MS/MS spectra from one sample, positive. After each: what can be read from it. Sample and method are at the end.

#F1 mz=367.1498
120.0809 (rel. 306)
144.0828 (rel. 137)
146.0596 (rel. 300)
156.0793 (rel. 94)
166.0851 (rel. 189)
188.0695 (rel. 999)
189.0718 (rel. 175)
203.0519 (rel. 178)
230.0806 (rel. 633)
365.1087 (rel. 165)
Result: Best ion formula, uncertain: C17H23N2O7+. This spectrum alone may not be enough to confirm it. Estimated probability 0.64. Eluted at 0.5 min.
Assigned peaks: 120.0809 = C8H10N+ | 146.0596 = C9H8NO+ | 166.0851 = C9H12NO2+ | 188.0695 = C11H10NO2+ | 230.0806 = C13H12NO3+

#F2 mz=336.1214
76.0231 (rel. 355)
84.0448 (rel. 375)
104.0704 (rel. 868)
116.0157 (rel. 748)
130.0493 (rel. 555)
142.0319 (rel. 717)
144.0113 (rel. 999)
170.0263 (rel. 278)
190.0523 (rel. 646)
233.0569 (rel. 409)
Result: Likely Glutathione ethyl ester, CCOC(=O)CNC(=O)C(CS)NC(=O)CCC(N)C(=O)O or a close isomer (C12H21N3O6S, [M+H]+). Class: Carboxylic acids and derivatives. Estimated probability 0.78. Eluted at 0.6 min.
Candidates for C12H21N3O6S [M+H]+, with the chance of each: Glutathione ethyl ester, CCOC(=O)CNC(=O)C(CS)NC(=O)CCC(N)C(=O)O, p=78% | something else, p=22%
Assigned peaks: 84.0448 = C4H6NO+ | 104.0704 = C4H10NO2+ | 116.0157 = C4H6NOS+ | 130.0493 = C5H8NO3+ | 142.0319 = C6H8NOS+ | 144.0113 = C5H6NO2S+ | 170.0263 = C7H8NO2S+ | 190.0523 = C7H12NO3S+

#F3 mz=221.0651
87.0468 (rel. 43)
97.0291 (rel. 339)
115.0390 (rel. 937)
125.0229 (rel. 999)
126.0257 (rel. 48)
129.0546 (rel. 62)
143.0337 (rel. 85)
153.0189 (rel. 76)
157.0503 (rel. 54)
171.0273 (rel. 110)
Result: Likely formula C8H12O7 ([M+H]+, ion C8H13O7+). Class: Carboxylic acids and derivatives. This scan alone may not settle the call. Estimated probability 0.93. Eluted at 0.6 min.
Candidates for C8H12O7 [M+H]+, with the chance of each: 2-(2-ethoxy-2-oxoethyl)-2-hydroxybutanedioic acid, CCOC(=O)CC(O)(CC(=O)O)C(=O)O, p=36% | Citronensauredimethylester, COC(=O)CC(O)(CC(=O)OC)C(=O)O, p=3% | 3-ethoxycarbonyl-3-hydroxypentanedioic acid, CCOC(=O)C(O)(CC(=O)O)CC(=O)O, p=3% | something else, p=58%
Assigned peaks: 97.0291 = C5H5O2+ | 115.0390 = C5H7O3+ | 125.0229 = C6H5O3+ | 129.0546 = C6H9O3+ | 143.0337 = C6H7O4+ | 153.0189 = C7H5O4+

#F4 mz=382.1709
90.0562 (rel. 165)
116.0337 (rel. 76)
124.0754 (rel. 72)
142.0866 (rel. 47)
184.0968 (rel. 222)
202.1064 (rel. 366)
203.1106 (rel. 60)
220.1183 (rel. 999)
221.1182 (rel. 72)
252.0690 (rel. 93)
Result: Tentatively CC(C)(COC1OC(CO)C(O)C(O)C1O)C(O)C(=O)NCCC(=O)O or a related isomer (C15H27NO10, [M+H]+). Class: Fatty Acyls. Estimated probability 0.57. Eluted at 0.7 min.
Candidates for C15H27NO10 [M+H]+, with the chance of each: CC(C)(COC1OC(CO)C(O)C(O)C1O)C(O)C(=O)NCCC(=O)O, p=24% | something else, p=76%
Assigned peaks: 116.0337 = C4H6NO3+ | 124.0754 = C7H10NO+ | 142.0866 = C7H12NO2+ | 184.0968 = C9H14NO3+ | 202.1064 = C9H16NO4+ | 220.1183 = C9H18NO5+

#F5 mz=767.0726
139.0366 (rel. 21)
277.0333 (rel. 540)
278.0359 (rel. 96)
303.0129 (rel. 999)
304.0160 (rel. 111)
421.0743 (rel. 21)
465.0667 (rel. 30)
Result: Best ion formula, uncertain: C34H23O21+. Class: Tannins. Estimated probability 0.64. Eluted at 0.8 min.
Candidates for C34H24O22 [M+H-H2O]+, with the chance of each: Pedunculagin, O=C1OCC2OC(O)C3OC(=O)c4cc(O)c(O)c(O)c4-c4c(cc(O)c(O)c4O)C(=O)OC3C2OC(=O)c2cc(O)c(O)c(O)c2-c2c1cc(O)c(O)c2O, p=25% | something else, p=75%
Assigned peaks: 277.0333 = C13H9O7+

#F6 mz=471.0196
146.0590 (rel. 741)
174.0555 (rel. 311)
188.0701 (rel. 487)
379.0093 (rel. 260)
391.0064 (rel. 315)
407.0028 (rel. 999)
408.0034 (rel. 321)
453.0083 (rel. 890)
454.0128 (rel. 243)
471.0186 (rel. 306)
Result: Ion formula C21H11O13+; adduct and structure open. This scan alone may not settle the call. Eluted at 0.9 min.

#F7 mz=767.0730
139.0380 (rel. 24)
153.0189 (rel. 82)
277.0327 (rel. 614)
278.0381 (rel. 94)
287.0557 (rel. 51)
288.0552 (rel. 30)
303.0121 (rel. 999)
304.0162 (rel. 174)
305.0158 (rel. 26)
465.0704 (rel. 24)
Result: Best ion formula, uncertain: C34H23O21+. Class: Tannins. Estimated probability 0.64. Eluted at 1.0 min.
Candidates for C34H24O22 [M+H-H2O]+, with the chance of each: Pedunculagin, O=C1OCC2OC(O)C3OC(=O)c4cc(O)c(O)c(O)c4-c4c(cc(O)c(O)c4O)C(=O)OC3C2OC(=O)c2cc(O)c(O)c(O)c2-c2c1cc(O)c(O)c2O, p=25% | something else, p=75%
Assigned peaks: 153.0189 = C7H5O4+ | 277.0327 = C13H9O7+ | 287.0557 = C15H11O6+

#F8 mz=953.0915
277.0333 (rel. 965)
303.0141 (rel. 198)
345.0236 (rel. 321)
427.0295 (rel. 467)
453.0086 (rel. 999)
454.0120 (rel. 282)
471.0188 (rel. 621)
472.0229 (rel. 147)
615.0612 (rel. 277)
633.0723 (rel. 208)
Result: Tentatively O=C(O)c1cc(O)c(O)c(O)c1Oc1cc2c(c(O)c1O)-c1c(cc(O)c(O)c1O)C(=O)OCC1OC(O)C3OC(=O)c4cc(O)c(O)c(O)c4-c4c(cc(O)c(O)c4O)C(=O)OC3C1OC2=O or a related isomer (C41H28O27, [M+H]+). Class: Tannins. Estimated probability 0.52. Eluted at 1.0 min.
Assigned peaks: 277.0333 = C13H9O7+ | 345.0236 = C16H9O9+ | 427.0295 = C20H11O11+ | 471.0188 = C21H11O13+ | 615.0612 = C27H19O17+ | 633.0723 = C27H21O18+

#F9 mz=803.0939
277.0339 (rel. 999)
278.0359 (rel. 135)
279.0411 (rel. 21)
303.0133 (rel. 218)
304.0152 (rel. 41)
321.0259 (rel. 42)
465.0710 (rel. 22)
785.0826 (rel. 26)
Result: Best ion formula, uncertain: C34H27O23+. Estimated probability 0.62. Eluted at 1.0 min.
Assigned peaks: 277.0339 = C13H9O7+

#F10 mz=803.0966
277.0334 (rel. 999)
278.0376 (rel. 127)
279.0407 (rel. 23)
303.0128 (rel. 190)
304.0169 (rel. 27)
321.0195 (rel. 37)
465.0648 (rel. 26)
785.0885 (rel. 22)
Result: Best ion formula, uncertain: C34H27O23+. Estimated probability 0.62. Eluted at 1.0 min.
Assigned peaks: 277.0334 = C13H9O7+

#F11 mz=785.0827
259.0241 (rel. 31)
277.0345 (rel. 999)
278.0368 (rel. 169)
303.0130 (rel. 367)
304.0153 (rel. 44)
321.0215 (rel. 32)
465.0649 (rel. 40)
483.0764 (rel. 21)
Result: Likely formula C34H24O22 ([M+H]+, ion C34H25O22+). Class: Tannins. Estimated probability 0.98. Eluted at 1.0 min.
Candidates for C34H24O22 [M+H]+, with the chance of each: Pedunculagin, O=C1OCC2OC(O)C3OC(=O)c4cc(O)c(O)c(O)c4-c4c(cc(O)c(O)c4O)C(=O)OC3C2OC(=O)c2cc(O)c(O)c(O)c2-c2c1cc(O)c(O)c2O, p=30% | something else, p=70%
Assigned peaks: 277.0345 = C13H9O7+ | 465.0649 = C20H17O13+

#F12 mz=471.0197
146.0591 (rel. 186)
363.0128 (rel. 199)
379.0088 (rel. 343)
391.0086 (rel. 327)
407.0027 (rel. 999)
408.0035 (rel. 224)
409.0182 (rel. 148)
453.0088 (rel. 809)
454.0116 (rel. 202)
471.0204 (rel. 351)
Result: Likely formula C21H10O13 ([M+H]+, ion C21H11O13+). Class: Tannins. Estimated probability 0.84. Eluted at 1.0 min.
Candidates for C21H10O13 [M+H]+, with the chance of each: Flavogallonic acid, O=C(O)c1cc(O)c(O)c(O)c1-c1c(O)c(O)c2oc(=O)c3cc(O)c(O)c4oc(=O)c1c2c43, p=48% | O=C(O)c1c(O)c(O)c(O)c(O)c1-c1cc2c(=O)oc3c(O)c(O)cc4c(=O)oc(c1O)c2c34 (in silico), p=3% | something else, p=49%

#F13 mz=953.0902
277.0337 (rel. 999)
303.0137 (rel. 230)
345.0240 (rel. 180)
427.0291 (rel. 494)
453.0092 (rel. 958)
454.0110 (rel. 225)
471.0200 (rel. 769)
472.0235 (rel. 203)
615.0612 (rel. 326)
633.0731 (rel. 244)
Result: Tentatively O=C(O)c1cc(O)c(O)c(O)c1Oc1cc2c(c(O)c1O)-c1c(cc(O)c(O)c1O)C(=O)OCC1OC(O)C3OC(=O)c4cc(O)c(O)c(O)c4-c4c(cc(O)c(O)c4O)C(=O)OC3C1OC2=O or a related isomer (C41H28O27, [M+H]+). Class: Tannins. Estimated probability 0.52. Eluted at 1.0 min.
Assigned peaks: 277.0337 = C13H9O7+ | 345.0240 = C16H9O9+ | 427.0291 = C20H11O11+ | 471.0200 = C21H11O13+ | 615.0612 = C27H19O17+ | 633.0731 = C27H21O18+

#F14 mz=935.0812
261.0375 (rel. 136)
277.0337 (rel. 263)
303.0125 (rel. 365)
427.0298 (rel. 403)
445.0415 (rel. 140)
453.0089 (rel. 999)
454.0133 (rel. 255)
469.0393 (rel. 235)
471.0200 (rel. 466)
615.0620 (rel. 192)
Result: Likely formula C41H26O26 ([M+H]+, ion C41H27O26+). Class: Tannins. Estimated probability 0.75. Eluted at 1.1 min.
Assigned peaks: 277.0337 = C13H9O7+ | 427.0298 = C20H11O11+ | 445.0415 = C20H13O12+ | 469.0393 = C22H13O12+ | 471.0200 = C21H11O13+ | 615.0620 = C27H19O17+

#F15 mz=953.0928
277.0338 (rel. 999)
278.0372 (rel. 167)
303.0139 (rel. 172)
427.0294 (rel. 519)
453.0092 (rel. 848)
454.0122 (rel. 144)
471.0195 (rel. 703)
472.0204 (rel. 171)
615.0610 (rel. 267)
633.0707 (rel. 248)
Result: Tentatively O=C(O)c1cc(O)c(O)c(O)c1Oc1cc2c(c(O)c1O)-c1c(cc(O)c(O)c1O)C(=O)OCC1OC(O)C3OC(=O)c4cc(O)c(O)c(O)c4-c4c(cc(O)c(O)c4O)C(=O)OC3C1OC2=O or a related isomer (C41H28O27, [M+H]+). Class: Tannins. Estimated probability 0.52. Eluted at 1.1 min.
Assigned peaks: 277.0338 = C13H9O7+ | 427.0294 = C20H11O11+ | 471.0195 = C21H11O13+ | 615.0610 = C27H19O17+ | 633.0707 = C27H21O18+

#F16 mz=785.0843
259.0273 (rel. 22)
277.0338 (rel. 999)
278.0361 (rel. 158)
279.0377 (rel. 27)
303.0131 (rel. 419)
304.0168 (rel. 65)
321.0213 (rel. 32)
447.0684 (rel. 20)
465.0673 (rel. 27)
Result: Likely formula C34H24O22 ([M+H]+, ion C34H25O22+). Class: Tannins. Estimated probability 0.98. Eluted at 1.2 min.
Candidates for C34H24O22 [M+H]+, with the chance of each: Pedunculagin, O=C1OCC2OC(O)C3OC(=O)c4cc(O)c(O)c(O)c4-c4c(cc(O)c(O)c4O)C(=O)OC3C2OC(=O)c2cc(O)c(O)c(O)c2-c2c1cc(O)c(O)c2O, p=30% | something else, p=70%
Assigned peaks: 277.0338 = C13H9O7+

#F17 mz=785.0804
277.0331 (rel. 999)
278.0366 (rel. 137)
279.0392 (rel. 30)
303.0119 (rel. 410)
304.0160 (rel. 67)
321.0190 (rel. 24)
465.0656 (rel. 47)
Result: Likely formula C34H24O22 ([M+H]+, ion C34H25O22+). Class: Tannins. Estimated probability 0.98. Eluted at 1.2 min.
Candidates for C34H24O22 [M+H]+, with the chance of each: Pedunculagin, O=C1OCC2OC(O)C3OC(=O)c4cc(O)c(O)c(O)c4-c4c(cc(O)c(O)c4O)C(=O)OC3C2OC(=O)c2cc(O)c(O)c(O)c2-c2c1cc(O)c(O)c2O, p=30% | something else, p=70%
Assigned peaks: 277.0331 = C13H9O7+ | 465.0656 = C20H17O13+

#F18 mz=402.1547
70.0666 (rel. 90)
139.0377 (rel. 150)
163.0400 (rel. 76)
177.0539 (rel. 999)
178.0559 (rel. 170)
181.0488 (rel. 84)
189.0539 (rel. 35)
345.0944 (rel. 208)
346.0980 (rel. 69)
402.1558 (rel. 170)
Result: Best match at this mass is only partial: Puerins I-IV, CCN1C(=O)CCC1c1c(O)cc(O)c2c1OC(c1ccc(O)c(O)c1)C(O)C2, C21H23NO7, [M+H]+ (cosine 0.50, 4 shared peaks). Eluted at 1.3 min.

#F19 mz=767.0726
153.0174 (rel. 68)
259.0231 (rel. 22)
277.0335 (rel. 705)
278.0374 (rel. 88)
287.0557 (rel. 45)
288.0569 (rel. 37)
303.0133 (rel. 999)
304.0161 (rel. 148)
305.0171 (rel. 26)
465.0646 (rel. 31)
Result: Best ion formula, uncertain: C34H23O21+. Class: Tannins. Estimated probability 0.64. Eluted at 1.3 min.
Candidates for C34H24O22 [M+H-H2O]+, with the chance of each: Pedunculagin, O=C1OCC2OC(O)C3OC(=O)c4cc(O)c(O)c(O)c4-c4c(cc(O)c(O)c4O)C(=O)OC3C2OC(=O)c2cc(O)c(O)c(O)c2-c2c1cc(O)c(O)c2O, p=25% | something else, p=75%
Assigned peaks: 153.0174 = C7H5O4+ | 277.0335 = C13H9O7+ | 287.0557 = C15H11O6+

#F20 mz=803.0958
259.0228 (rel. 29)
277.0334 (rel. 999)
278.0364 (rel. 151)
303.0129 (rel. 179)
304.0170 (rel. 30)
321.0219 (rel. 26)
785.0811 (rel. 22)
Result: Best ion formula, uncertain: C34H27O23+. Estimated probability 0.62. Eluted at 1.3 min.
Assigned peaks: 277.0334 = C13H9O7+

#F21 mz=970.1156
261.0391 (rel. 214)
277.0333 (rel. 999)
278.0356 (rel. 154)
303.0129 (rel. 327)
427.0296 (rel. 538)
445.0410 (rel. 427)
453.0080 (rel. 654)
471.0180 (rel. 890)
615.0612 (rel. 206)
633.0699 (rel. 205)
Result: Tentatively O=C(O)c1cc(O)c(O)c(O)c1Oc1c(O)cc2c(c1O)-c1c(cc(O)c(O)c1O)C(=O)OC1C(COC2=O)OC(O)C2OC(=O)c3cc(O)c(O)c(O)c3-c3c(cc(O)c(O)c3O)C(=O)OC21 or a related isomer (C41H28O27, [M+NH4]+). Class: Tannins. Estimated probability 0.52. Eluted at 1.3 min.
Assigned peaks: 261.0391 = C13H9O6+ | 277.0333 = C13H9O7+ | 427.0296 = C20H11O11+ | 445.0410 = C20H13O12+ | 471.0180 = C21H11O13+ | 615.0612 = C27H19O17+ | 633.0699 = C27H21O18+

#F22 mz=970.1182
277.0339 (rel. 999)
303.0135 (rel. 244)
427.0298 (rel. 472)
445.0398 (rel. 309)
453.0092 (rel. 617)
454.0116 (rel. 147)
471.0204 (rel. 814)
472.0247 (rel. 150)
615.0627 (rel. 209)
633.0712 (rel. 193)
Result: Tentatively O=C(O)c1cc(O)c(O)c(O)c1Oc1c(O)cc2c(c1O)-c1c(cc(O)c(O)c1O)C(=O)OC1C(COC2=O)OC(O)C2OC(=O)c3cc(O)c(O)c(O)c3-c3c(cc(O)c(O)c3O)C(=O)OC21 or a related isomer (C41H28O27, [M+NH4]+). Class: Tannins. Estimated probability 0.52. Eluted at 1.3 min.
Assigned peaks: 277.0339 = C13H9O7+ | 427.0298 = C20H11O11+ | 445.0398 = C20H13O12+ | 471.0204 = C21H11O13+ | 615.0627 = C27H19O17+ | 633.0712 = C27H21O18+

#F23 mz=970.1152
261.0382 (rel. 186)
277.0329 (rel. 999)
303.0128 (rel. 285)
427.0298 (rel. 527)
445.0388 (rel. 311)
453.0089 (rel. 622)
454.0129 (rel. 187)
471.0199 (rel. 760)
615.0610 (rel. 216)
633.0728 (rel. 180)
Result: Tentatively O=C(O)c1cc(O)c(O)c(O)c1Oc1c(O)cc2c(c1O)-c1c(cc(O)c(O)c1O)C(=O)OC1C(COC2=O)OC(O)C2OC(=O)c3cc(O)c(O)c(O)c3-c3c(cc(O)c(O)c3O)C(=O)OC21 or a related isomer (C41H28O27, [M+NH4]+). Class: Tannins. Estimated probability 0.52. Eluted at 1.3 min.
Assigned peaks: 261.0382 = C13H9O6+ | 277.0329 = C13H9O7+ | 427.0298 = C20H11O11+ | 445.0388 = C20H13O12+ | 471.0199 = C21H11O13+ | 615.0610 = C27H19O17+ | 633.0728 = C27H21O18+

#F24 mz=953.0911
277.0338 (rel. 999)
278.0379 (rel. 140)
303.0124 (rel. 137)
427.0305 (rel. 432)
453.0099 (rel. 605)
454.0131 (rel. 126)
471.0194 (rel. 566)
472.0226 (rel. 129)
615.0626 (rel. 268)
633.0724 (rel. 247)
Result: Tentatively O=C(O)c1cc(O)c(O)c(O)c1Oc1cc2c(c(O)c1O)-c1c(cc(O)c(O)c1O)C(=O)OCC1OC(O)C3OC(=O)c4cc(O)c(O)c(O)c4-c4c(cc(O)c(O)c4O)C(=O)OC3C1OC2=O or a related isomer (C41H28O27, [M+H]+). Class: Tannins. Estimated probability 0.52. Eluted at 1.4 min.
Assigned peaks: 277.0338 = C13H9O7+ | 427.0305 = C20H11O11+ | 471.0194 = C21H11O13+ | 615.0626 = C27H19O17+ | 633.0724 = C27H21O18+

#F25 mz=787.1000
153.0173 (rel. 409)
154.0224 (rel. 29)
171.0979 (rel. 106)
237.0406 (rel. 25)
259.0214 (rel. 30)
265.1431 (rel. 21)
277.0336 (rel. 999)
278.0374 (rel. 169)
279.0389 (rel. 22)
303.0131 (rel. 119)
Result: Likely formula C34H26O22 ([M+H]+, ion C34H27O22+). Class: Tannins. Estimated probability 0.96. Eluted at 1.9 min.
Candidates for C34H26O22 [M+H]+, with the chance of each: Tellimagrandin I, O=C(OC1C(O)OC2COC(=O)c3cc(O)c(O)c(O)c3-c3c(cc(O)c(O)c3O)C(=O)OC2C1OC(=O)c1cc(O)c(O)c(O)c1)c1cc(O)c(O)c(O)c1, p=11% | O=C(OCC1OC(OC(=O)c2cc(O)c(O)c(O)c2)C(O)C2OC(=O)c3cc(O)c(O)c(O)c3-c3c(cc(O)c(O)c3O)C(=O)OC12)c1cc(O)c(O)c(O)c1, p=4% | something else, p=85%
Assigned peaks: 153.0173 = C7H5O4+ | 277.0336 = C13H9O7+

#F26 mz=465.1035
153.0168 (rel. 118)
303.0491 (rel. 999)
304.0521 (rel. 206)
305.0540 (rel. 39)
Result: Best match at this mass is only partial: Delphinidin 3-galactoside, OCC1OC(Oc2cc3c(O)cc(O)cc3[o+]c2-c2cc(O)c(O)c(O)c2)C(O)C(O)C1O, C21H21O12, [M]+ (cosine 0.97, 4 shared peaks). Eluted at 2.1 min.

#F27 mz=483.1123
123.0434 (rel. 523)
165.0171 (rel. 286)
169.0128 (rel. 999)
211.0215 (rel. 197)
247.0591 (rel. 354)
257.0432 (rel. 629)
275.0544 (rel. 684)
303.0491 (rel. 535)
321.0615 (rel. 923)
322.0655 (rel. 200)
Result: Tentatively O=C1c2c(cc(O)c(OC3OC(CO)C(O)C(O)C3O)c2O)OC(c2ccc(O)c(O)c2)C1O or a related isomer (C21H22O13, [M+H]+). Class: Flavonoids. Estimated probability 0.52. Eluted at 2.8 min.
Assigned peaks: 123.0434 = C7H7O2+ | 165.0171 = C8H5O4+ | 169.0128 = C7H5O5+ | 247.0591 = C13H11O5+ | 257.0432 = C14H9O5+ | 275.0544 = C14H11O6+ | 303.0491 = C15H11O7+ | 321.0615 = C15H13O8+

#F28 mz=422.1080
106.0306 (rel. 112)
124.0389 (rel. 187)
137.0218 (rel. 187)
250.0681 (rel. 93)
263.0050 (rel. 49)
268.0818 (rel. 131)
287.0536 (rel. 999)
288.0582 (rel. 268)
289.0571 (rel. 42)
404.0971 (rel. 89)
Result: Likely formula C19H19NO10 ([M+H]+, ion C19H20NO10+). This scan alone may not settle the call. Estimated probability 0.92. Eluted at 3.4 min.
Assigned peaks: 124.0389 = C6H6NO2+ | 268.0818 = C12H14NO6+ | 287.0536 = C15H11O6+ | 404.0971 = C19H18NO9+

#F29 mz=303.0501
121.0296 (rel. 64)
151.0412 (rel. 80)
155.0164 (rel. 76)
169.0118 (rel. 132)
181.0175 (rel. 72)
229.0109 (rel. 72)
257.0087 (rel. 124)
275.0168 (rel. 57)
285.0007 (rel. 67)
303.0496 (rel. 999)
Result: Best ion formula, uncertain: C15H11O7+. Eluted at 3.4 min.

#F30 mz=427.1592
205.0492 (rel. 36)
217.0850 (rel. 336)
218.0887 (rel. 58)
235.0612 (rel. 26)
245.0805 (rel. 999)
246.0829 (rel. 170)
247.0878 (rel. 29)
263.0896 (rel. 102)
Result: Best ion formula, uncertain: C20H27O10+. Estimated probability 0.54. Eluted at 3.6 min.
Assigned peaks: 217.0850 = C13H13O3+ | 245.0805 = C14H13O4+

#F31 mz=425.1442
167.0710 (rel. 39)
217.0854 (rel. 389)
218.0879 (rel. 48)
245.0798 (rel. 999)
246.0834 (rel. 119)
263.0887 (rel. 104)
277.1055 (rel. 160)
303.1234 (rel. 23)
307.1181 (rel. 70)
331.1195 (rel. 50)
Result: Likely formula C20H24O10 ([M+H]+, ion C20H25O10+). Estimated probability 0.76. Eluted at 3.7 min.
Assigned peaks: 217.0854 = C13H13O3+ | 245.0798 = C14H13O4+ | 277.1055 = C15H17O5+ | 307.1181 = C16H19O6+

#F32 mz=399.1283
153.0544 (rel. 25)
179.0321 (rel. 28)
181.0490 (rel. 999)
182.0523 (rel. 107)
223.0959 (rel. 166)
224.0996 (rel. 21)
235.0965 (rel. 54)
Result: Best ion formula, uncertain: C18H23O10+. Estimated probability 0.76. Eluted at 3.9 min.
Assigned peaks: 181.0490 = C9H9O4+ | 223.0959 = C12H15O4+ | 235.0965 = C13H15O4+

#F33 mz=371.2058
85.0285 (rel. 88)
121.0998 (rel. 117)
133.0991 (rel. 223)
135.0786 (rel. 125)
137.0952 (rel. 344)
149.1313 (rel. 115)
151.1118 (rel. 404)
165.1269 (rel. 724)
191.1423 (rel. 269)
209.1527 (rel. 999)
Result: Likely formula C19H30O7 ([M+H]+, ion C19H31O7+). Estimated probability 0.89. Eluted at 3.9 min.
Assigned peaks: 85.0285 = C4H5O2+ | 137.0952 = C9H13O+ | 149.1313 = C11H17+ | 151.1118 = C10H15O+ | 165.1269 = C11H17O+ | 191.1423 = C13H19O+ | 209.1527 = C13H21O2+

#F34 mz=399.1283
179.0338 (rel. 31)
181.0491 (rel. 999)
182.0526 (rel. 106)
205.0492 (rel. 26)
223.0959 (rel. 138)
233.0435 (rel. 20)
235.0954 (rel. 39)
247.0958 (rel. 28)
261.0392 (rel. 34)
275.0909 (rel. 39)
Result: Best ion formula, uncertain: C18H23O10+. Estimated probability 0.76. Eluted at 4.0 min.
Assigned peaks: 181.0491 = C9H9O4+ | 223.0959 = C12H15O4+

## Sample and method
Source given for the study: food metagenome
MS platform: maXis
Sample metadata: treatment: raw; extract: ethanol; method: dilution 1x; material: Red Guava
Title: GFOP - Food - Plate16 fruit/veg
Keywords: Global FoodOmics, GFOP, food, fruit, vegetable, metabolome
